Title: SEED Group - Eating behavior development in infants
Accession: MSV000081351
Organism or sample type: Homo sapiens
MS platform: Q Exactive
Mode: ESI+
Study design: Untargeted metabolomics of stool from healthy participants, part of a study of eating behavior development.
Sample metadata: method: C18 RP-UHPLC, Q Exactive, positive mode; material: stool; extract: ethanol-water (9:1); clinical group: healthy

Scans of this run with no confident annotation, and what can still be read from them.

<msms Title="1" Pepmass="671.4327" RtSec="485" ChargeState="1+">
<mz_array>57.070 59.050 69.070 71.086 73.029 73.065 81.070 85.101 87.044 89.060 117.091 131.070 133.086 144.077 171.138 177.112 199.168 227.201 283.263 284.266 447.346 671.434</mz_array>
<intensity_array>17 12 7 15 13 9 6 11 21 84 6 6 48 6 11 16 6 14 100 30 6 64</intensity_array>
<label>"C4H9+" "C3H7O+" "C5H9+" "C5H11+" "C3H5O2+" "C4H9O+" "C6H9+" "C6H13+" "C4H7O2+" "C4H9O2+" "C6H13O2+" "C6H11O3+" "" "" "C10H19O2+" "C8H17O4+" "C12H23O2+" "C14H27O2+" "C18H35O2+" "" "C26H48NaO4+" "precursor"</label>
</msms>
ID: Ion formula probably C34H64NaO11+.
Candidates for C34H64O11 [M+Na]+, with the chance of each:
- CCCCCCCCC=CCCCCCCCC(=O)OCCOCCOCCOCCOCCOCCOCCOCC(=O)O (in silico) 17%
- not listed 83%

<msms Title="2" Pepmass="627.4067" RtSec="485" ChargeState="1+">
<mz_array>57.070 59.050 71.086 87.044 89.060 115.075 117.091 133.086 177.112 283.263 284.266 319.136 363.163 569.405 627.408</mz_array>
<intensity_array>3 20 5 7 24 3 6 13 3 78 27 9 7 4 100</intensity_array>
<label>"C4H9+" "C3H7O+" "C5H11+" "C4H7O2+" "C4H9O2+" "C6H11O2+" "C6H13O2+" "" "C8H17O4+" "C18H35O2+" "" "C12H24NaO8+" "C14H28NaO9+" "" "precursor"</label>
</msms>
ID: Ion formula probably C32H60NaO10+.
Candidates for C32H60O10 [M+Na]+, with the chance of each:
- Tween 80, CCCCCCCCC=CCCCCCCCC(=O)OCCOCC(OCCO)C1OCC(OCCO)C1OCCO 14%
- CCCCCCCCC=CCCCCCCCC(=O)OCCOCCOCCOCCOCCOCCOCC(=O)O (in silico) 3%
- not listed 83%

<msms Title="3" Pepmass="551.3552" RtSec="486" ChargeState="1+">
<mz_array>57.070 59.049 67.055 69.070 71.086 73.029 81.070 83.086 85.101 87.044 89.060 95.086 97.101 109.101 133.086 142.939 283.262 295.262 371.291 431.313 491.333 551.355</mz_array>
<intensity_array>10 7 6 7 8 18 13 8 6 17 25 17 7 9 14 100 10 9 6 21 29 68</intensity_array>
<label>"C4H9+" "C3H7O+" "C5H7+" "C5H9+" "C5H11+" "C3H5O2+" "C6H9+" "C6H11+" "C6H13+" "C4H7O2+" "" "C7H11+" "C7H13+" "C8H13+" "" "" "C18H35O2+" "C19H35O2+" "C23H40NaO2+" "C25H44NaO4+" "C27H48NaO6+" "precursor"</label>
</msms>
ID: Likely formula C29H52O8 ([M+Na]+, ion C29H52NaO8+).

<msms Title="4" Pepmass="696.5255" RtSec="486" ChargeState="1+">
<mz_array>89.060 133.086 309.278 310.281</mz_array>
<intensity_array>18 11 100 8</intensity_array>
<label>"C4H9O2+" "" "C20H37O2+" ""</label>
</msms>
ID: [M+NH4]+ of C36H70O11; a weak lead is CCCCCCCCC=CCCCCCCCC(=O)OCCOCCOCCOCCOCCOCCOCCOCCOCCO or something close to it. Likely class: Fatty Acyls.
Candidates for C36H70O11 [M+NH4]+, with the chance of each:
- CCCCCCCCC=CCCCCCCCC(=O)OCCOCCOCCOCCOCCOCCOCCOCCOCCO 65%
- not listed 35%

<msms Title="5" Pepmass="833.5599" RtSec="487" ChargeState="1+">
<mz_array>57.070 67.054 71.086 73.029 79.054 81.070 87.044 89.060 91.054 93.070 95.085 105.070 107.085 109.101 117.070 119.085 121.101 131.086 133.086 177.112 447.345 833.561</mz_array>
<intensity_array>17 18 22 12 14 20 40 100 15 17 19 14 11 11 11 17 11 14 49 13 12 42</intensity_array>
<label>"C4H9+" "C5H7+" "C5H11+" "C3H5O2+" "C6H7+" "C6H9+" "C4H7O2+" "C4H9O2+" "C7H7+" "C7H9+" "C7H11+" "C8H9+" "C8H11+" "C8H13+" "C9H9+" "C9H11+" "C9H13+" "C10H11+" "" "C8H17O4+" "" "precursor"</label>
</msms>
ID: Ion formula probably C42H82NaO14+. This ion alone may not settle the call.

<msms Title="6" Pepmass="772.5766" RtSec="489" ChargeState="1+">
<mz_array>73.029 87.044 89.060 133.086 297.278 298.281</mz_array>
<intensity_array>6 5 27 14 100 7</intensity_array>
<label>"C3H5O2+" "C4H7O2+" "C4H9O2+" "" "C19H37O2+" ""</label>
</msms>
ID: Likely formula C39H78O13 ([M+NH4]+, ion C39H82NO13+).
Candidates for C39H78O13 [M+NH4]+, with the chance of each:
- CCCCCCCCCCCCCCCCC(=O)OCCOCCOCCOCCOCCOCCOCCOCCOCCOCCOCCO (in silico) 19%
- not listed 81%

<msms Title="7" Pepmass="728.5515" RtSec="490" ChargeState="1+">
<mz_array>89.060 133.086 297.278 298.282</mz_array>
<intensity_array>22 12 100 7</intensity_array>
<label>"C4H9O2+" "" "C19H37O2+" ""</label>
</msms>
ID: Likely formula C37H74O12 ([M+NH4]+, ion C37H78NO12+).
Candidates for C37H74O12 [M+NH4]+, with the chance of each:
- CCCCCCCCCCCCCCCCC(=O)OCCOCCOCCOCCOCCOCCOCCOCCOCCOCCO (in silico) 19%
- not listed 81%

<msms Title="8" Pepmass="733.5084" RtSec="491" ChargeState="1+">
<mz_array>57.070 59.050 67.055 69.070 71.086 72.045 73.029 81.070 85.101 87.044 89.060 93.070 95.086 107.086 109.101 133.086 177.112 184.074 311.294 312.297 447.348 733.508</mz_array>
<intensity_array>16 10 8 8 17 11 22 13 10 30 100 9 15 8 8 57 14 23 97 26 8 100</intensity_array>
<label>"C4H9+" "C3H7O+" "C5H7+" "C5H9+" "C5H11+" "" "C3H5O2+" "C6H9+" "C6H13+" "C4H7O2+" "C4H9O2+" "C7H9+" "C7H11+" "C8H11+" "C8H13+" "" "C8H17O4+" "C9H12O4+•" "C20H39O2+" "" "" "precursor"</label>
</msms>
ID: Likely formula C37H74O12 ([M+Na]+, ion C37H74NaO12+). This ion alone may not settle the call.

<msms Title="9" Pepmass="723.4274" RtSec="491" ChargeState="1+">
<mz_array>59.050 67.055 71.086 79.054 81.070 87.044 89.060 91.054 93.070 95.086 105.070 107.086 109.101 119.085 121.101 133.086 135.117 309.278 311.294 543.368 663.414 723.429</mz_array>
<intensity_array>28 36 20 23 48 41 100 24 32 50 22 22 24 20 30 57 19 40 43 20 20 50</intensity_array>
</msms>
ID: Ranked ion formulas (unconfirmed): C34H63N2O14+ (score 0.28, explains 96%). Low-mass fragments fit 135.117 C10H15+, 121.101 C9H13+, 119.085 C9H11+, 109.101 C8H13+, 107.086 C8H11+, 105.070 C8H9+, 95.086 C7H11+, 93.070 C7H9+, 91.054 C7H7+, 89.060 C4H9O2+, 87.044 C4H7O2+, 81.070 C6H9+, 79.054 C6H7+, 71.086 C5H11+, 67.055 C5H7+, 59.050 C3H7O+.

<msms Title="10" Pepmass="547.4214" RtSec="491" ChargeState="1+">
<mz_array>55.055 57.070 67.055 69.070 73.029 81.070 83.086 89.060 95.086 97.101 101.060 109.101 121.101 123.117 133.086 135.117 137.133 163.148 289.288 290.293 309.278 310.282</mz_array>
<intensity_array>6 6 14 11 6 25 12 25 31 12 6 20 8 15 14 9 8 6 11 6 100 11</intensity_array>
<label>"C4H7+" "C4H9+" "C5H7+" "C5H9+" "C3H5O2+" "C6H9+" "C6H11+" "" "C7H11+" "C7H13+" "C5H9O2+" "C8H13+" "C9H13+" "C9H15+" "" "C10H15+" "C10H17+" "C12H19+" "C21H37+" "" "C20H37O2+" ""</label>
</msms>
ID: [M+H]+ of C30H58O8; a weak lead is CCCCCCCCC=CCCCCCCCC(=O)OCCOCCOCCOCCOCCOCCO or something close to it.
Candidates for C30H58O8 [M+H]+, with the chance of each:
- CCCCCCCCC=CCCCCCCCC(=O)OCCOCCOCCOCCOCCOCCO 55%
- not listed 45%

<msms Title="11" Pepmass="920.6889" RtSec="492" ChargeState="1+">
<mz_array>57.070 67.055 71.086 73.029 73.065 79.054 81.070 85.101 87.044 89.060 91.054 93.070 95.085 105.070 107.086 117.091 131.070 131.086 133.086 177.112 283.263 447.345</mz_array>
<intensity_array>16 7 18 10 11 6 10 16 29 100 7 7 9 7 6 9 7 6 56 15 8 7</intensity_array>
<label>"C4H9+" "C5H7+" "C5H11+" "C3H5O2+" "C4H9O+" "C6H7+" "C6H9+" "C6H13+" "C4H7O2+" "C4H9O2+" "C7H7+" "C7H9+" "C7H11+" "C8H9+" "C8H11+" "C6H13O2+" "C6H11O3+" "C10H11+" "" "C8H17O4+" "C18H35O2+" "C28H47O4+"</label>
</msms>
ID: [M+NH4]+ of C46H94O16; a weak lead is CCCCCCCCCCCCCCCCOCCOCCOCCOCCOCCOCCOCCOCCOCCOCCOCCOCCOCCOCCOCCO or something close to it. Likely class: Organooxygen compounds. A better scan would help confirm this.
Candidates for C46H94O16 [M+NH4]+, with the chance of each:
- CCCCCCCCCCCCCCCCOCCOCCOCCOCCOCCOCCOCCOCCOCCOCCOCCOCCOCCOCCOCCO 30%
- not listed 70%

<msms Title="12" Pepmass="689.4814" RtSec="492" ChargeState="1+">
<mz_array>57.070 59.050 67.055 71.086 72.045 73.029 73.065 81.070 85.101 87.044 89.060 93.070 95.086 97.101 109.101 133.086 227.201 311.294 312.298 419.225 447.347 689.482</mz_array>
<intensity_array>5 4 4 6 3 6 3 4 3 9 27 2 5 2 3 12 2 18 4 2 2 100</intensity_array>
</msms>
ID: Low-mass fragments fit 109.101 C8H13+, 97.101 C7H13+, 95.086 C7H11+, 93.070 C7H9+, 89.060 C4H9O2+, 87.044 C4H7O2+, 85.101 C6H13+, 81.070 C6H9+, 73.065 C4H9O+, 73.029 C3H5O2+, 72.045 C3H6NO+, 71.086 C5H11+, 67.055 C5H7+, 59.050 C3H7O+, 57.070 C4H9+.

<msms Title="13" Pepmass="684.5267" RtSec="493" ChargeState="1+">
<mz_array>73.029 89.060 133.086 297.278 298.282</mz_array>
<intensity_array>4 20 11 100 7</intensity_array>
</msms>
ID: Low-mass fragments fit 89.060 C4H9O2+.

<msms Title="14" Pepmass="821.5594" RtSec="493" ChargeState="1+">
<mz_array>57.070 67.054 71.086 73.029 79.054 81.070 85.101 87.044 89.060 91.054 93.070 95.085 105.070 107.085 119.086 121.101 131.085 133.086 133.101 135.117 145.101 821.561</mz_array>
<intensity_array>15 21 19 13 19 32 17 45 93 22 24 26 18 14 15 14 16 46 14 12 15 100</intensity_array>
<label>"C4H9+" "C5H7+" "C5H11+" "C3H5O2+" "C6H7+" "C6H9+" "C6H13+" "C4H7O2+" "C4H9O2+" "C7H7+" "C7H9+" "C7H11+" "C8H9+" "C8H11+" "C9H11+" "C9H13+" "C10H11+" "" "" "C10H15+" "C11H13+" "precursor"</label>
</msms>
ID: Likely formula C41H82O14 ([M+Na]+, ion C41H82NaO14+). This ion alone may not settle the call.

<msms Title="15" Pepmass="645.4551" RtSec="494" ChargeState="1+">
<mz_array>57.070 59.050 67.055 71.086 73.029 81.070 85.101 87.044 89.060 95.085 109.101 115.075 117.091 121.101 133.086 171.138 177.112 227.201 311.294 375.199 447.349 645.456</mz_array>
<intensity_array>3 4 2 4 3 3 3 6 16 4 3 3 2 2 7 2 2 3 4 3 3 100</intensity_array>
<label>"C4H9+" "C3H7O+" "C5H7+" "C5H11+" "C3H5O2+" "C6H9+" "C6H13+" "C4H7O2+" "C4H9O2+" "C7H11+" "C8H13+" "C6H11O2+" "C6H13O2+" "C9H13+" "" "C10H19O2+" "C8H17O4+" "C14H27O2+" "C20H39O2+" "C16H32NaO8+" "" "precursor"</label>
</msms>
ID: Likely formula C33H66O10 ([M+Na]+, ion C33H66NaO10+). This ion alone may not settle the call.

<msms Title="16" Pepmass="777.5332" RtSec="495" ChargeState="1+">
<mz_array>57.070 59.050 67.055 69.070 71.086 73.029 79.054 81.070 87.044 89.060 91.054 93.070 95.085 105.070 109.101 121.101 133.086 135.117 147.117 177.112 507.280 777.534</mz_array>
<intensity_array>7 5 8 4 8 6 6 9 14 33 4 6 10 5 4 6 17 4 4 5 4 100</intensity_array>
<label>"C4H9+" "C3H7O+" "C5H7+" "C5H9+" "C5H11+" "C3H5O2+" "C6H7+" "C6H9+" "C4H7O2+" "C4H9O2+" "C7H7+" "C7H9+" "C7H11+" "C8H9+" "C8H13+" "C9H13+" "" "C10H15+" "C11H15+" "C8H17O4+" "" "precursor"</label>
</msms>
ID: Ion formula probably C39H78NaO13+. This ion alone may not settle the call.

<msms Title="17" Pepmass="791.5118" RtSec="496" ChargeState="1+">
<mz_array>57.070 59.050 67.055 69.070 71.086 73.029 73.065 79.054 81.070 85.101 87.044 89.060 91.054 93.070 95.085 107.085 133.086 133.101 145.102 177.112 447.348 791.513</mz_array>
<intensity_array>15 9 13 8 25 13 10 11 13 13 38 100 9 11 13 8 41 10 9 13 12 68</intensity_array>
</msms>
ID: Low-mass fragments fit 145.102 C11H13+, 107.085 C8H11+, 95.085 C7H11+, 93.070 C7H9+, 91.054 C7H7+, 89.060 C4H9O2+, 87.044 C4H7O2+, 85.101 C6H13+, 81.070 C6H9+, 79.054 C6H7+, 73.065 C4H9O+, 73.029 C3H5O2+, 71.086 C5H11+, 69.070 C5H9+, 67.055 C5H7+, 59.050 C3H7O+, 57.070 C4H9+.

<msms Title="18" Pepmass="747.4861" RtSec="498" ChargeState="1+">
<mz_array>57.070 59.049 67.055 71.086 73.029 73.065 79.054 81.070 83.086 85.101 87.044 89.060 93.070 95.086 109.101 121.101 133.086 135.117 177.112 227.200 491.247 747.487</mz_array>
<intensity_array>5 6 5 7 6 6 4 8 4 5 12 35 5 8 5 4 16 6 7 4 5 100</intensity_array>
<label>"C4H9+" "C3H7O+" "C5H7+" "C5H11+" "C3H5O2+" "C4H9O+" "C6H7+" "C6H9+" "C6H11+" "C6H13+" "C4H7O2+" "C4H9O2+" "C7H9+" "C7H11+" "C8H13+" "C9H13+" "" "C10H15+" "C8H17O4+" "C14H27O2+" "C21H40NaO11+" "precursor"</label>
</msms>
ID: Ion formula probably C37H72NaO13+. This ion alone may not settle the call.

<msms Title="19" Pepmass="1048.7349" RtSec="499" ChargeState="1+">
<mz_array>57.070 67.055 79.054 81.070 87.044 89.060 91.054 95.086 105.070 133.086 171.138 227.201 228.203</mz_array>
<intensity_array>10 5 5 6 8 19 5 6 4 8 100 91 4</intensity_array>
<label>"C4H9+" "C5H7+" "C6H7+" "C6H9+" "C4H7O2+" "C4H9O2+" "C7H7+" "C7H11+" "C8H9+" "" "C10H19O2+" "C14H27O2+" ""</label>
</msms>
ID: Likely formula C52H102O19 ([M+NH4]+, ion C52H106NO19+).
Candidates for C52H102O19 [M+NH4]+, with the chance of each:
- CCCCCCCCCCCC(=O)OCCOCCOCCOCCOCCOCCOCCOCCOCCOCCOCCOCCOCCOCCOCCOCCOC(=O)CCCCCCC (in silico) 19%
- not listed 81%

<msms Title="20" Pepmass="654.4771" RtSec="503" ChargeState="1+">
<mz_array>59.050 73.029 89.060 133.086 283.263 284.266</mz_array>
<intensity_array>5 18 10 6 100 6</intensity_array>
<label>"C3H7O+" "C3H5O2+" "C4H9O2+" "" "C18H35O2+" ""</label>
</msms>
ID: [M+NH4]+ of C33H64O11; a weak lead is CCCCCCCCCCCCCCCC(=O)OCCOCCOCCOCCOCCOCCOCCOCC(=O)OC or something close to it.
Candidates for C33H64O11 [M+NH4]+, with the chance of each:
- CCCCCCCCCCCCCCCC(=O)OCCOCCOCCOCCOCCOCCOCCOCCC(=O)O 30%
- CCCCCCCCCCCCCCCC(=O)OCCOCCOCCOCCOCCOCCOCCOCC(=O)OC 30%
- not listed 40%

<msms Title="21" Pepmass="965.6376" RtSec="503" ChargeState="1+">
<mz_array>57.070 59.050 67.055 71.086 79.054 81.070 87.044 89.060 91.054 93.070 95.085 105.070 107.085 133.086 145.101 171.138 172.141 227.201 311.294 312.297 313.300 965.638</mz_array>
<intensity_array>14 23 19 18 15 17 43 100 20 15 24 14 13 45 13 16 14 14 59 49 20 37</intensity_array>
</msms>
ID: Low-mass fragments fit 171.138 C10H19O2+, 145.101 C11H13+, 107.085 C8H11+, 105.070 C8H9+, 95.085 C7H11+, 93.070 C7H9+, 91.054 C7H7+, 89.060 C4H9O2+, 87.044 C4H7O2+, 81.070 C6H9+, 79.054 C6H7+, 71.086 C5H11+, 67.055 C5H7+, 59.050 C3H7O+, 57.070 C4H9+.

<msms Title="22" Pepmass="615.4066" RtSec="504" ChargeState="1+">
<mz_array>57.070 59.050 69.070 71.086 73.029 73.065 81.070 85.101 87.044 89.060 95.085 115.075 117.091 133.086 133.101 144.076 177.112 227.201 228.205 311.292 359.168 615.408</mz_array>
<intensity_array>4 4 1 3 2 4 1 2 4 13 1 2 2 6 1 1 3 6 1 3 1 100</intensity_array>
<label>"C4H9+" "C3H7O+" "C5H9+" "C5H11+" "C3H5O2+" "C4H9O+" "C6H9+" "C6H13+" "C4H7O2+" "C4H9O2+" "C7H11+" "C6H11O2+" "C6H13O2+" "" "" "" "C8H17O4+" "C14H27O2+" "" "" "C15H28NaO8+" "precursor"</label>
</msms>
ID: Ion formula probably C31H60NaO10+.
